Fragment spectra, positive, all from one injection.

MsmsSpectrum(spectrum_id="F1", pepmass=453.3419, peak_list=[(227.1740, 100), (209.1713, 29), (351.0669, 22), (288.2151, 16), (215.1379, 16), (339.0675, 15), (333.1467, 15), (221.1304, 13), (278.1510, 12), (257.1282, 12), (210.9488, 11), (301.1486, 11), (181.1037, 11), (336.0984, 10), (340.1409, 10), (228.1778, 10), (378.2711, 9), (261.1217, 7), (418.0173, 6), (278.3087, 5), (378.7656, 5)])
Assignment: Best ion formula, uncertain: C24H45N4O4+. This scan alone may not settle the call. Retention 1.4 min.

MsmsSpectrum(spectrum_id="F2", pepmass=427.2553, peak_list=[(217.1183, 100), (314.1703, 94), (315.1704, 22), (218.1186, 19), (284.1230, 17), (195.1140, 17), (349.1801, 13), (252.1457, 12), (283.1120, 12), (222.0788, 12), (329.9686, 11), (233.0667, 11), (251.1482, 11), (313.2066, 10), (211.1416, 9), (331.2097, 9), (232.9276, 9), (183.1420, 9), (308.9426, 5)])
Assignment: Best ion formula, uncertain: C20H35N4O6+. Estimated probability 0.58. Retention 1.5 min.
Structure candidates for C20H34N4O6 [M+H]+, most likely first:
11% CC(C)CC(N)C(=O)N1CCCC1C(=O)N1CCCC1C(=O)NC(C(=O)O)C(C)O (in silico)
89% none of these
Assigned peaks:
315.1704 C18H23N2O3+ loss of C2H12N2O3
314.1703 C14H24N3O5+ loss of C6H11NO
313.2066 C11H29N4O6+ loss of C9H6
284.1230 C12H18N3O5+ loss of C8H17NO
252.1457 C13H20N2O3+•
251.1482 C11H23O6+ loss of C9H12N4
233.0667 C10H9N4O3+ loss of C10H26O3
222.0788 C14H10N2O+•
217.1183 C9H17N2O4+

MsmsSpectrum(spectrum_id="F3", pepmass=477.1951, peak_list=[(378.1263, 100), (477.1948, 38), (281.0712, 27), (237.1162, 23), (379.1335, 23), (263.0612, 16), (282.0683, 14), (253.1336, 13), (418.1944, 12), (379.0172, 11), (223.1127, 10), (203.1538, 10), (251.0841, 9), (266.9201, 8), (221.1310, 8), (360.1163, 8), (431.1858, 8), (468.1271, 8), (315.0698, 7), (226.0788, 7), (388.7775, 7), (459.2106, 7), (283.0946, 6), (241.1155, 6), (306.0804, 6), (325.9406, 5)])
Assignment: Likely formula C20H30N4O8 ([M+Na]+, ion C20H30N4NaO8+). This ion alone may not settle the call. Estimated probability 0.80. Retention 2.3 min.
Assigned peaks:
477.1948 C20H30N4NaO8+ (precursor)
418.1944 C19H29N3NaO6+ loss of CHNO2
379.1335 C15H22N3NaO7+•
378.1263 C15H21N3NaO7+ loss of C5H9NO
360.1163 C15H19N3NaO6+ loss of C5H11NO2
315.0698 C12H12N4NaO5+ loss of C8H18O3
283.0946 C15H16NaO4+ loss of C5H14N4O4
282.0683 C9H13N3NaO6+ loss of C11H17NO2
263.0612 C7H11N4O7+
253.1336 C16H17N2O+
241.1155 C9H18N2NaO4+
226.0788 C7H13N3NaO4+
203.1538 C13H19N2+

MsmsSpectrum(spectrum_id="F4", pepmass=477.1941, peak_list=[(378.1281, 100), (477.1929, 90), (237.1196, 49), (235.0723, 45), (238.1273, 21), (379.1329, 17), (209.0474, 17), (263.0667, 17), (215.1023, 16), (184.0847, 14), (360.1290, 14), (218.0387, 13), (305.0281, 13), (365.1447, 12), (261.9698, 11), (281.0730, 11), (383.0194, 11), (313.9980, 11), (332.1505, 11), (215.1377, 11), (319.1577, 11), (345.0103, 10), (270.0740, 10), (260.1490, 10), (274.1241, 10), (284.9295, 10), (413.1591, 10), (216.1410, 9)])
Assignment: Best ion formula, uncertain: C20H30N4NaO8+. This ion alone may not settle the call. Estimated probability 0.56. Retention 2.3 min.
Assigned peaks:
477.1929 C20H30N4NaO8+ (precursor)
365.1447 C16H21N4O6+ loss of C4H9NaO2
332.1505 C18H22NO5+ loss of C2H8N3NaO3
319.1577 C10H24N4NaO6+ loss of C10H6O2
274.1241 C7H20N3O8+
270.0740 C13H13NNaO4+
263.0667 C12H11N2O5+
260.1490 C12H22NO5+
237.1196 C7H17N4O5+
218.0387 C4H9N3NaO6+
215.1023 C9H15N2O4+
209.0474 C13H7NO2+•
184.0847 C9H11N3Na+

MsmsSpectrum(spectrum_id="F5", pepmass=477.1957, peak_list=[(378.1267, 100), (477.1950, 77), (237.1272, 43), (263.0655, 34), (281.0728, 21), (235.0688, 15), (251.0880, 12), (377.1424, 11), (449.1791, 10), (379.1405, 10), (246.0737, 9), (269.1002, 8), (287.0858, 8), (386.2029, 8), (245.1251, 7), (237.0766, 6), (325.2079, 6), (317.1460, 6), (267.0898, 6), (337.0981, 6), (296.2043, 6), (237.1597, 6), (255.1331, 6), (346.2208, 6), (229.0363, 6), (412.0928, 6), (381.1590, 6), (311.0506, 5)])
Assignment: Best ion formula, uncertain: C20H30N4NaO8+. This ion alone may not settle the call. Estimated probability 0.73. Retention 2.4 min.
Assigned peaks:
477.1950 C20H30N4NaO8+ (precursor)
386.2029 C19H29N3NaO4+ loss of CHNO4
378.1267 C15H21N3NaO7+ loss of C5H9NO
377.1424 C15H22N4NaO6+ loss of C5H8O2
311.0506 C12H11N2O8+ loss of C8H19N2Na
263.0655 C12H11N2O5+
255.1331 C12H19N2O4+
246.0737 C11H13NNaO4+
237.1597 C13H21N2O2+
237.1272 C17H17O+
235.0688 C9H12N2NaO4+

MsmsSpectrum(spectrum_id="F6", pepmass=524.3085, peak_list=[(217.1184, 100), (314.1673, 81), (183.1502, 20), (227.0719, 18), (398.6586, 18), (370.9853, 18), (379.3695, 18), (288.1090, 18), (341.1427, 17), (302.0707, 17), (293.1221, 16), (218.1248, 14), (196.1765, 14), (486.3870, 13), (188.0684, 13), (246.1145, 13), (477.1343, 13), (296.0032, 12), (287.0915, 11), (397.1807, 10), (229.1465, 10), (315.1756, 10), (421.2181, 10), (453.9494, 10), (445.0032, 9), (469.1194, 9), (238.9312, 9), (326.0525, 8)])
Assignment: Likely formula C25H41N5O7 ([M+H]+, ion C25H42N5O7+). Class: Polypeptides. This scan alone may not settle the call. Estimated probability 0.91. Retention 2.4 min.
Structure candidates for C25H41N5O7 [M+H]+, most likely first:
15% CCC(C)C(NC(=O)C1CCCN1)C(=O)N1CCCC1C(=O)N1CCCC1C(=O)NC(C(=O)O)C(C)O (in silico)
7% CC(C)CC(NC(=O)C1CCCN1)C(=O)N1CCCC1C(=O)N1CCCC1C(=O)NC(C(=O)O)C(C)O (in silico)
78% none of these
Assigned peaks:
314.1673 C9H24N5O7+
288.1090 C13H14N5O3+
246.1145 C17H14N2+•
229.1465 C15H19NO+•
227.0719 C17H9N+•
218.1248 C7H16N5O3+
217.1184 C9H17N2O4+

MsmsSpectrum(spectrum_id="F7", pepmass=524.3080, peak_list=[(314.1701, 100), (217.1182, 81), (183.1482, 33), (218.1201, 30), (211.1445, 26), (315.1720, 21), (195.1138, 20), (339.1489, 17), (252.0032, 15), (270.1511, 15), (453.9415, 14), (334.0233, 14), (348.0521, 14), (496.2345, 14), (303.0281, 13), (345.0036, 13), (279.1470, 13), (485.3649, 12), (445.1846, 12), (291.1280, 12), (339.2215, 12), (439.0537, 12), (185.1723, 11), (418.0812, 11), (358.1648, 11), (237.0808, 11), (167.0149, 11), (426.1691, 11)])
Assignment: Ion formula C25H42N5O7+; adduct and structure open. This scan alone may not settle the call. Retention 2.4 min.

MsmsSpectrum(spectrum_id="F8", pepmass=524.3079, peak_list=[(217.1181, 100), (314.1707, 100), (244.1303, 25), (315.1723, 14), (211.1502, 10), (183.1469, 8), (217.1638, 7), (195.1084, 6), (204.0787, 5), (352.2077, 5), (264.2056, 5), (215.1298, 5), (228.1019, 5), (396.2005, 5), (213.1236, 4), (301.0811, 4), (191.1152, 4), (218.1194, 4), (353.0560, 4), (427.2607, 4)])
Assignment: Likely formula C25H41N5O7 ([M+H]+, ion C25H42N5O7+). Class: Polypeptides. This scan alone may not settle the call. Estimated probability 0.93. Retention 2.5 min.
Structure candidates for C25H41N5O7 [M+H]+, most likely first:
15% CCC(C)C(NC(=O)C1CCCN1)C(=O)N1CCCC1C(=O)N1CCCC1C(=O)NC(C(=O)O)C(C)O (in silico)
7% CC(C)CC(NC(=O)C1CCCN1)C(=O)N1CCCC1C(=O)N1CCCC1C(=O)NC(C(=O)O)C(C)O (in silico)
78% none of these
Assigned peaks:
396.2005 C20H30NO7+ loss of C5H12N4
352.2077 C14H30N3O7+ loss of C11H12N2
314.1707 C14H24N3O5+
264.2056 C15H26N3O+
228.1019 C14H14NO2+
217.1181 C9H17N2O4+
215.1298 C12H15N4+
213.1236 C10H17N2O3+
195.1084 C5H15N4O4+

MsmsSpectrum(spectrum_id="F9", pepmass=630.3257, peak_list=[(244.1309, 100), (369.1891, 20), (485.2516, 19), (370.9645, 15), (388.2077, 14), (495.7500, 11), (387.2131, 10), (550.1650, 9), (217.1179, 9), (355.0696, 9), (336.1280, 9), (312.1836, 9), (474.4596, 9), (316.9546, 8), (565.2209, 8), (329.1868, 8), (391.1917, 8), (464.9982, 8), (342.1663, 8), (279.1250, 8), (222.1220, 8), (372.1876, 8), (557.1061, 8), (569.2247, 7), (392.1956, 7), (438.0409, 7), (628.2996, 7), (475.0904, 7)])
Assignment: Likely formula C30H43N7O8 ([M+H]+, ion C30H44N7O8+). Class: Polypeptides. This scan alone may not settle the call. Estimated probability 0.82. Retention 2.6 min.
Structure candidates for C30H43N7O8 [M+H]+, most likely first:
19% NCCCCC(NC(=O)C1CCC(=O)N1)C(=O)NC(Cc1ccccc1)C(=O)N1CCCC1C(=O)NC(CCC(N)=O)C(=O)O (in silico)
81% none of these
Assigned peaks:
392.1956 C23H26N3O3+
372.1876 C15H26N5O6+
329.1868 C19H25N2O3+
244.1309 C11H14N7+
217.1179 C9H17N2O4+

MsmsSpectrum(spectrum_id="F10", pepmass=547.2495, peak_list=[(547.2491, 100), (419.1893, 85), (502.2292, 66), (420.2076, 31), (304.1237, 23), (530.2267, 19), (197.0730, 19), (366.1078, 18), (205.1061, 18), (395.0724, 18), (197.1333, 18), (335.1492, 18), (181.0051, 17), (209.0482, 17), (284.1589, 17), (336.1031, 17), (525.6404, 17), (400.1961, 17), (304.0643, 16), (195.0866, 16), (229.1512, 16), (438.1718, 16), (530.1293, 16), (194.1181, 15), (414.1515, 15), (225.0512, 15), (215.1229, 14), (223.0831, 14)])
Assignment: Best ion formula, uncertain: C23H36N6NaO8+. This ion alone may not settle the call. Estimated probability 0.70. Retention 2.7 min.
Assigned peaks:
547.2491 C23H36N6NaO8+ (precursor)
502.2292 C22H33N5NaO7+ loss of CH3NO
438.1718 C17H27N4NaO8+•
335.1492 C18H23O6+
304.0643 C10H11N5NaO5+
229.1512 C9H22N2NaO3+
194.1181 C11H16NO2+

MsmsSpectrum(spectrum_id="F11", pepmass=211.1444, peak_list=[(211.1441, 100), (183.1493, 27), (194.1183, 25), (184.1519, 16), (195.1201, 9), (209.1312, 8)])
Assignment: Likely formula C11H18N2O2 ([M+H]+, ion C11H19N2O2+). Estimated probability 0.73. Retention 2.7 min.
Structure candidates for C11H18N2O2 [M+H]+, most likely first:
26% Cyclo(proline-leucine), CC(C)CC1NC(=O)C2CCCN2C1=O
74% none of these
Assigned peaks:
211.1441 C11H19N2O2+ (precursor)
194.1183 C11H16NO2+ loss of NH3
183.1493 C10H19N2O+ loss of CO

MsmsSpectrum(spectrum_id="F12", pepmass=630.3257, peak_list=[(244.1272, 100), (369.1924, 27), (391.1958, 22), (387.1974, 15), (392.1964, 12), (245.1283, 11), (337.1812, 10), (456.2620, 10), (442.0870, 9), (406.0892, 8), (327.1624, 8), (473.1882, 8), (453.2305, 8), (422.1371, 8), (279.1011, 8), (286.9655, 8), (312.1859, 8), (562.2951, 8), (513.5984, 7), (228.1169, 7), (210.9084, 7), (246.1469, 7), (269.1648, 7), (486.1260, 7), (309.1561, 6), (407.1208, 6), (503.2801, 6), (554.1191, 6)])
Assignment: Likely formula C30H43N7O8 ([M+H]+, ion C30H44N7O8+). Class: Polypeptides. This scan alone may not settle the call. Estimated probability 0.89. Retention 2.7 min.
Structure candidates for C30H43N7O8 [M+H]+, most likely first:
19% NCCCCC(NC(=O)C1CCC(=O)N1)C(=O)NC(Cc1ccccc1)C(=O)N1CCCC1C(=O)NC(CCC(N)=O)C(=O)O (in silico)
81% none of these
Assigned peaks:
562.2951 C26H40N7O7+ loss of C4H4O
503.2801 C21H39N6O8+ loss of C9H5N
407.1208 C17H19N4O8+
392.1964 C23H26N3O3+
387.1974 C15H27N6O6+
369.1924 C20H25N4O3+
337.1812 C11H25N6O6+
327.1624 C9H23N6O7+
312.1859 C10H26N5O6+
309.1561 C14H21N4O4+
279.1011 C18H15O3+
269.1648 C17H21N2O+
244.1272 C8H16N6O3+•

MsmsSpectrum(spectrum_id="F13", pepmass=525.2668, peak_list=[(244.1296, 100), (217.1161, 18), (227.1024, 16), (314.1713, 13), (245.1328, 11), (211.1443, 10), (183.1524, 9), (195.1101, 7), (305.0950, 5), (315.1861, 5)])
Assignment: Likely formula C23H36N6O8 ([M+H]+, ion C23H37N6O8+). Class: Polypeptides. This scan alone may not settle the call. Estimated probability 0.84. Retention 2.7 min.
Assigned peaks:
314.1713 C14H24N3O5+
244.1296 C10H18N3O4+
227.1024 C10H15N2O4+
211.1443 C11H19N2O2+

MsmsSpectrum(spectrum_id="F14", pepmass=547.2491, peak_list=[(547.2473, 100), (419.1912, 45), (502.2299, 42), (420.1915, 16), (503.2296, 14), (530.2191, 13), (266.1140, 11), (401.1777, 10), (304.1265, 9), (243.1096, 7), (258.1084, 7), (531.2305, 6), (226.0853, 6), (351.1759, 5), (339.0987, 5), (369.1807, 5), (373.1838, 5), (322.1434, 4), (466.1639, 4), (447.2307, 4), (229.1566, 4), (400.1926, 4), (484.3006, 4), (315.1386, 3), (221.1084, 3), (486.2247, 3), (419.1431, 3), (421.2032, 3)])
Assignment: Likely formula C23H36N6O8 ([M+Na]+, ion C23H36N6NaO8+). Class: Polypeptides. This ion alone may not settle the call. Estimated probability 0.84. Retention 2.7 min.
Assigned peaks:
547.2473 C23H36N6NaO8+ (precursor)
531.2305 C23H34N5NaO8+•
530.2191 C23H33N5NaO8+ loss of NH3
447.2307 C19H32N6NaO5+ loss of C4H4O3
322.1434 C20H20NO3+
304.1265 C13H19N3NaO4+
258.1084 C10H16N3O5+
229.1566 C14H22NaO+
226.0853 C14H12NO2+

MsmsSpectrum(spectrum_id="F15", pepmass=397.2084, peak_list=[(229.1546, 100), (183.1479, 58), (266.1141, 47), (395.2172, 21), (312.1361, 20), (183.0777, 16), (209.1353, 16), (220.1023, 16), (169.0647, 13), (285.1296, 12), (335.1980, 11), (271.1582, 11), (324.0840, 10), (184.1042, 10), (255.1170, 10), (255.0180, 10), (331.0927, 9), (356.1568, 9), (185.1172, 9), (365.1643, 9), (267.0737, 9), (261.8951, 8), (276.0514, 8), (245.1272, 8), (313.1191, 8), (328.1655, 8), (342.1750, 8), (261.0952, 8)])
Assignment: Best ion formula, uncertain: C18H29N4O6+. Retention 2.7 min.

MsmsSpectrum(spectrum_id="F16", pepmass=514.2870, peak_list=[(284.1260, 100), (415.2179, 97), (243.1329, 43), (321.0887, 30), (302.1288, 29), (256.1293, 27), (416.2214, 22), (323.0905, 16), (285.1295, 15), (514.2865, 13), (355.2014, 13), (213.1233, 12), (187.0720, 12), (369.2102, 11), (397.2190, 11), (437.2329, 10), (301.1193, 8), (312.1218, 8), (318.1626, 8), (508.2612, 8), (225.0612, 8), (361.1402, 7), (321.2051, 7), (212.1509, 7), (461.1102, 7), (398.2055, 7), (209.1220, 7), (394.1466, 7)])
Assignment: Best ion formula, uncertain: C23H40N5O8+. This scan alone may not settle the call. Estimated probability 0.74. Retention 2.8 min.
Assigned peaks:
514.2865 C23H40N5O8+ (precursor)
415.2179 C18H31N4O7+ loss of C5H9NO
398.2055 C22H28N3O4+ loss of CH12N2O4
397.2190 C19H31N3O6+•
355.2014 C21H27N2O3+ loss of C2H13N3O5
321.2051 C19H29O4+ loss of C4H11N5O4
318.1626 C8H24N5O8+ loss of C15H16
284.1260 C14H20O6+•
256.1293 C11H18N3O4+
243.1329 C11H19N2O4+
213.1233 C10H17N2O3+
212.1509 C9H18N5O+
187.0720 C7H11N2O4+

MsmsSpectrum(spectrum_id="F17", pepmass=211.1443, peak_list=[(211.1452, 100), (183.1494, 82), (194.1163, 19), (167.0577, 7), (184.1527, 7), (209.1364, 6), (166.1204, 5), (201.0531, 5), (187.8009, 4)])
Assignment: Likely formula C11H18N2O2 ([M+H]+, ion C11H19N2O2+). Estimated probability 0.73. Retention 2.8 min.
Structure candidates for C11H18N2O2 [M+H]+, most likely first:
26% Cyclo(proline-leucine), CC(C)CC1NC(=O)C2CCCN2C1=O
74% none of these
Assigned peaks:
211.1452 C11H19N2O2+ (precursor)
183.1494 C10H19N2O+ loss of CO

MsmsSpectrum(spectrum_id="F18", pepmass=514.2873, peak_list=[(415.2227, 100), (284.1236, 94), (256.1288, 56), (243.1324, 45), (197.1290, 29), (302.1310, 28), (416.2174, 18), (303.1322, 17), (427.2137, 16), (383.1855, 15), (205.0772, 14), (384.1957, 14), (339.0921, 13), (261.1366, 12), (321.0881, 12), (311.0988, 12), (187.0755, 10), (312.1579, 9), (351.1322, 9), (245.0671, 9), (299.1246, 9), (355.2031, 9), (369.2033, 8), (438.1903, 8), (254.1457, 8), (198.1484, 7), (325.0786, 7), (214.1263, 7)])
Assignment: Best ion formula, uncertain: C23H40N5O8+. This scan alone may not settle the call. Estimated probability 0.74. Retention 2.8 min.
Assigned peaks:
416.2174 C22H30N3O5+ loss of CH10N2O3
415.2227 C21H29N5O4+•
383.1855 C21H25N3O4+•
369.2033 C18H29N2O6+ loss of C5H11N3O2
311.0988 C12H15N4O6+
303.1322 C13H21NO7+•
302.1310 C7H20N5O8+
299.1246 C13H19N2O6+
284.1236 C12H18N3O5+
261.1366 C15H19NO3+•
256.1288 C11H18N3O4+
254.1457 C7H20N5O5+
245.0671 C11H9N4O3+
243.1324 C9H17N5O3+•
198.1484 C11H20NO2+
197.1290 C10H17N2O2+
187.0755 C12H11O2+

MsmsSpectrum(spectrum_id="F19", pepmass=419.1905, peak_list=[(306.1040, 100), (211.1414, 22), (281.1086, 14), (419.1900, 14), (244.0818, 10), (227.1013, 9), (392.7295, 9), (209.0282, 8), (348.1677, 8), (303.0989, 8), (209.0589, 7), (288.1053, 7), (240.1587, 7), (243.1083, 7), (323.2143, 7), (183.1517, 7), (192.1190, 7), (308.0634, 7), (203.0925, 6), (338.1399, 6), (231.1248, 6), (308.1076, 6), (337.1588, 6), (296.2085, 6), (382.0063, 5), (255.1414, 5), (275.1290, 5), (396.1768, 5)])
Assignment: Best ion formula, uncertain: C18H28N4NaO6+. This ion alone may not settle the call. Retention 2.8 min.

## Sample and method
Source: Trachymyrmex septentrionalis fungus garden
Instrument: maXis
Study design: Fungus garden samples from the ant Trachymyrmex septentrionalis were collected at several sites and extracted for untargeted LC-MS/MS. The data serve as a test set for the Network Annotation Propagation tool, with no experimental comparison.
Extract: dichloromethane/methanol
Material: fungus garden
Method: C18 reversed phase, ESI, maXis Q-TOF
Study: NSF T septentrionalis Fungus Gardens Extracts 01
